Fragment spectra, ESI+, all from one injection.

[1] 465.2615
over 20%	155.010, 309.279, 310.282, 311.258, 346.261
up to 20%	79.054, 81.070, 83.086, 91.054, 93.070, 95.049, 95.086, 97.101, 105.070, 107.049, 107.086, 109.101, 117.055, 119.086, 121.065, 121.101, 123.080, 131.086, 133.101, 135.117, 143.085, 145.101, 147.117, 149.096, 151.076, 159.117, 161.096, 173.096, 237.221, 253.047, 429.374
Best ion formula, uncertain: C22H42O8P+. This scan alone may not settle the call. Estimated probability 0.79. tR 607 s.
Peak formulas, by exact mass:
- 79.054 = C6H7+
- 81.070 = C6H9+
- 83.086 = C6H11+
- 91.054 = C7H7+
- 93.070 = C7H9+
- 95.049 = C6H7O+
- 95.086 = C7H11+
- 97.101 = C7H13+
- 105.070 = C8H9+
- 107.049 = C7H7O+
- 107.086 = C8H11+
- 109.101 = C8H13+
- 117.055 = C5H9O3+
- 119.086 = C9H11+
- 121.065 = C8H9O+
- 121.101 = C9H13+
- 123.080 = C8H11O+
- 131.086 = C10H11+
- 133.101 = C10H13+
- 135.117 = C10H15+
- 143.085 = C11H11+
- 145.101 = C11H13+
- 147.117 = C11H15+
- 149.096 = C10H13O+
- 151.076 = C9H11O2+
- 155.010 = C3H8O5P+
- 159.117 = C12H15+
- 161.096 = C11H13O+
- 173.096 = C12H13O+
- 237.221 = C16H29O+
- 253.047 = C8H14O7P+
- 309.279 = C20H37O2+
- 311.258 = C19H35O3+

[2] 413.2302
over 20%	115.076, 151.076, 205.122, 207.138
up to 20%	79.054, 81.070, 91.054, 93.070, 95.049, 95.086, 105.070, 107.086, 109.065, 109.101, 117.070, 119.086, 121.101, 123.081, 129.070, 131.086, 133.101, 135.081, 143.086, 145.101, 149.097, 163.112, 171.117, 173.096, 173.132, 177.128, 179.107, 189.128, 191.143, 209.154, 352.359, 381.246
Ion C18H38O8P+, likely [M+H]+ of C18H37O8P; structure open. This scan alone may not settle the call. Estimated probability 0.89. tR 607 s.
Chance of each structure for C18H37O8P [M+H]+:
- CCCCOCCOP(=O)(OCCOCCCC)OCC(=O)OCCCC (in silico) (14%)
- other (86%)
Peak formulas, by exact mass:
- 79.054 = C6H7+
- 81.070 = C6H9+
- 91.054 = C7H7+
- 93.070 = C7H9+
- 95.049 = C6H7O+
- 95.086 = C7H11+
- 105.070 = C8H9+
- 107.086 = C8H11+
- 109.065 = C7H9O+
- 109.101 = C8H13+
- 115.076 = C6H11O2+
- 117.070 = C9H9+
- 119.086 = C9H11+
- 121.101 = C9H13+
- 123.081 = C8H11O+
- 131.086 = C10H11+
- 133.101 = C10H13+
- 135.081 = C9H11O+
- 143.086 = C11H11+
- 145.101 = C11H13+
- 149.097 = C10H13O+
- 151.076 = C9H11O2+
- 163.112 = C11H15O+
- 173.096 = C12H13O+
- 173.132 = C13H17+
- 177.128 = C12H17O+
- 179.107 = C11H15O2+
- 189.128 = C13H17O+
- 191.143 = C13H19O+
- 205.122 = C13H17O2+
- 207.138 = C13H19O2+
- 209.154 = C13H21O2+

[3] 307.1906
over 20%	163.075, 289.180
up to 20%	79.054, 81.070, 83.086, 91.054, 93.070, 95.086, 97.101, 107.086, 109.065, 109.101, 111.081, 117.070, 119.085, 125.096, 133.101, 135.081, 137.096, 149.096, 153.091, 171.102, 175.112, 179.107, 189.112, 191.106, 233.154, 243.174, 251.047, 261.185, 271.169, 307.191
Tentatively the lipid FA 18:5;O2 (C18H26O4, [M+H]+). Estimated probability 0.58. tR 608 s.
Peak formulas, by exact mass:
- 79.054 = C6H7+
- 81.070 = C6H9+
- 93.070 = C7H9+
- 97.101 = C7H13+
- 107.086 = C8H11+
- 109.101 = C8H13+
- 125.096 = C8H13O+
- 135.081 = C9H11O+
- 137.096 = C9H13O+
- 149.096 = C10H13O+
- 153.091 = C9H13O2+
- 163.075 = C10H11O2+
- 171.102 = C9H15O3+
- 175.112 = C12H15O+
- 189.112 = C9H17O4+
- 233.154 = C15H21O2+ (C3H6O2 lost)
- 261.185 = C17H25O2+ (CH2O2 lost)
- 289.180 = C18H25O3+ (H2O lost)
- 307.191 = precursor

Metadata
Source given for the study: Ocean Environmental Samples
Acquired on: Q Exactive
Sample metadata: method: Q Exactive
Data set: 220420 EcoHABMBARI0421 EnvMetabOrbi
